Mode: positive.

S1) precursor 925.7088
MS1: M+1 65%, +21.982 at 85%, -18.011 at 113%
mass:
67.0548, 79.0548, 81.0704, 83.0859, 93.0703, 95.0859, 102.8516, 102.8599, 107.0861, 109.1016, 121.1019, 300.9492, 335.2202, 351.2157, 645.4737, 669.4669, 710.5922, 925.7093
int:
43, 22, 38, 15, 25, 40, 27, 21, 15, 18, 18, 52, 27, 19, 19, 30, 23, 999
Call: Low-mass fragments fit 121.1019 C9H13+, 109.1016 C8H13+, 107.0861 C8H11+, 95.0859 C7H11+, 93.0703 C7H9+, 83.0859 C6H11+, 81.0704 C6H9+, 79.0548 C6H7+, 67.0548 C5H7+. No formula scored well. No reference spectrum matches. RT = 11.2 min CE 40.

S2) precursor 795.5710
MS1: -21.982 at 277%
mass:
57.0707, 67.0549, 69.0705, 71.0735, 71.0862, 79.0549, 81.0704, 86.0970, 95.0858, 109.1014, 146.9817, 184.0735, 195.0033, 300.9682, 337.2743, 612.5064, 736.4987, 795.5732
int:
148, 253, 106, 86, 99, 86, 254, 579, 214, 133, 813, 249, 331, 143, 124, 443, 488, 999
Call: Best ion formula, uncertain: C45H81NO8P+. The selected precursor is its M+1 isotope peak. Confidence 0.86. RT = 11.2 min CE 40.

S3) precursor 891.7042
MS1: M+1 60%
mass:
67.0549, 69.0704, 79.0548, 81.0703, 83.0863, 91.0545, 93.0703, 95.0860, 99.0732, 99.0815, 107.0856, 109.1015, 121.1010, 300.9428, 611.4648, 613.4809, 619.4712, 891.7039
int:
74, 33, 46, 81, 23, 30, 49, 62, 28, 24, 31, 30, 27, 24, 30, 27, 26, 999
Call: Likely formula C55H96O7 ([M+Na]+, ion C55H96NaO7+). Confidence 0.77. RT = 11.2 min CE 40.
Peak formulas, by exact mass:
- 67.0549 = C5H7+
- 69.0704 = C5H9+
- 79.0548 = C6H7+
- 81.0703 = C6H9+
- 83.0863 = C6H11+
- 91.0545 = C7H7+
- 93.0703 = C7H9+
- 95.0860 = C7H11+
- 99.0815 = C6H11O+
- 107.0856 = C8H11+
- 109.1015 = C8H13+
- 121.1010 = C9H13+
- 611.4648 = C37H64NaO5+
- 613.4809 = C37H66NaO5+
- 619.4712 = C39H64NaO4+
- 891.7039 = precursor

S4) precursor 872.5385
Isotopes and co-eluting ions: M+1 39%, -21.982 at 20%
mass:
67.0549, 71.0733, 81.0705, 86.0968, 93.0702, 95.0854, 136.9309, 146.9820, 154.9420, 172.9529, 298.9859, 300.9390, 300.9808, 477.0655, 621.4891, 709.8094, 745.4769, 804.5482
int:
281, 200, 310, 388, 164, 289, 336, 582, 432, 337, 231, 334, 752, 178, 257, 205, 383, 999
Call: Low-mass fragments fit 95.0854 C7H11+, 93.0702 C7H9+, 86.0968 C5H12N+, 81.0705 C6H9+, 67.0549 C5H7+. Possible markers: 86.0968 (leucine or isoleucine immonium). No formula scored well. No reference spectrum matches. RT = 11.2 min CE 40.

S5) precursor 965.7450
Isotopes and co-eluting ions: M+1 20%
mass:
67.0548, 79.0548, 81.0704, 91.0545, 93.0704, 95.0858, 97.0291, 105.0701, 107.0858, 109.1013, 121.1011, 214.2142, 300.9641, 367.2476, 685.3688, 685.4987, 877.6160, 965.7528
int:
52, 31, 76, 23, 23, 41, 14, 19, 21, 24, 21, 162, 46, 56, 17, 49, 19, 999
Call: Low-mass fragments fit 121.1011 C9H13+, 109.1013 C8H13+, 107.0858 C8H11+, 105.0701 C8H9+, 97.0291 C5H5O2+, 95.0858 C7H11+, 93.0704 C7H9+, 91.0545 C7H7+, 81.0704 C6H9+, 79.0548 C6H7+, 67.0548 C5H7+. No formula scored well. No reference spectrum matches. RT = 11.2 min CE 40.

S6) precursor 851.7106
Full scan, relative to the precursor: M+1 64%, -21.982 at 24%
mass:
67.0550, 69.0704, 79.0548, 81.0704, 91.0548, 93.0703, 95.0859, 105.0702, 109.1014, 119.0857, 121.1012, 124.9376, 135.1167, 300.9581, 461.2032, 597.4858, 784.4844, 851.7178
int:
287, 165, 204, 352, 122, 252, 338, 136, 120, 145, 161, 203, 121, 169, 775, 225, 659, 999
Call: Low-mass fragments fit 135.1167 C10H15+, 121.1012 C9H13+, 119.0857 C9H11+, 109.1014 C8H13+, 105.0702 C8H9+, 95.0859 C7H11+, 93.0703 C7H9+, 91.0548 C7H7+, 81.0704 C6H9+, 79.0548 C6H7+, 69.0704 C5H9+, 67.0550 C5H7+. Possible markers: 91.0548 (benzyl or tropylium). No formula scored well. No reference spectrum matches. RT = 11.2 min CE 40.

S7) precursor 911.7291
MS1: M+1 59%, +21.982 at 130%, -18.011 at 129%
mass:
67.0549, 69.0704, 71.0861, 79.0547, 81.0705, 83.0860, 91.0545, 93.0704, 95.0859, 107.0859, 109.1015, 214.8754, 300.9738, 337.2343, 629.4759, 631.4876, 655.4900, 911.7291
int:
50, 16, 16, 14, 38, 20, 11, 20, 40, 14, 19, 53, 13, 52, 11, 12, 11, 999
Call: Best ion formula, uncertain: C55H100NaO8+. Confidence 0.73. RT = 11.2 min CE 40.
Peak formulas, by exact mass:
- 67.0549 = C5H7+
- 69.0704 = C5H9+
- 71.0861 = C5H11+
- 79.0547 = C6H7+
- 81.0705 = C6H9+
- 83.0860 = C6H11+
- 91.0545 = C7H7+
- 93.0704 = C7H9+
- 95.0859 = C7H11+
- 107.0859 = C8H11+
- 109.1015 = C8H13+
- 337.2343 = C18H34NaO4+
- 629.4759 = C37H66NaO6+
- 655.4900 = C39H68NaO6+
- 911.7291 = precursor

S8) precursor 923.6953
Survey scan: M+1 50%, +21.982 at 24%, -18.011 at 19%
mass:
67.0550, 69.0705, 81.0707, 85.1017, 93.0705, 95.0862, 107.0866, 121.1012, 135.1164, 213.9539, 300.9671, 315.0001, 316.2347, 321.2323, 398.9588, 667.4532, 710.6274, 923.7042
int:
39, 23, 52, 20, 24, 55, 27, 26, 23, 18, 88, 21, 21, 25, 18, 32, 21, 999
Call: Low-mass fragments fit 135.1164 C10H15+, 121.1012 C9H13+, 107.0866 C8H11+, 95.0862 C7H11+, 93.0705 C7H9+, 85.1017 C6H13+, 81.0707 C6H9+, 69.0705 C5H9+, 67.0550 C5H7+. No formula scored well. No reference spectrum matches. RT = 11.2 min CE 40.

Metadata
Organism: Triticum aestivum
MS platform: Thermo Q Exactive HF-X Orbitrap
Material: grain
Extract: 80% methanol
Strain: Zhoumai 22
Method: positive polarity, C18
Run details: chromatography: Reversed phase; Thermo Hypersil GOLD C18 (100 x 2.1mm, 1.9um); cultivar: ZM22
Title: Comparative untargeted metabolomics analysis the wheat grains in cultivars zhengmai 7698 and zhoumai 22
